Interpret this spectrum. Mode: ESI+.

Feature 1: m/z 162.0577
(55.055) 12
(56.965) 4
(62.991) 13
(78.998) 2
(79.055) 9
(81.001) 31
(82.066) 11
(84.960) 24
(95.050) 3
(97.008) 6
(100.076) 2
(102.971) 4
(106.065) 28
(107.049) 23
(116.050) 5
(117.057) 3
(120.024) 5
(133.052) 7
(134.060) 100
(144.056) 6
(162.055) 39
Best ion formula, uncertain: C6H12NO2S+. Retention 326 s.

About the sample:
Organism or sample type: Arabidopsis thaliana
Instrument: Q Exactive
Preparation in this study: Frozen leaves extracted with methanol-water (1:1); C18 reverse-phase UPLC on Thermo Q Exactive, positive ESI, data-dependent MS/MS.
Run details: treatment: wounding; genotype: wild type (Col); extract: methanol-water (1:1); setting: far-red enriched light; material: leaves; method: C18 reverse phase, positive ESI, Q Exactive; time: 6 h after wounding
Study: Athaliana WT mutant 0-6h positive mode
Accession: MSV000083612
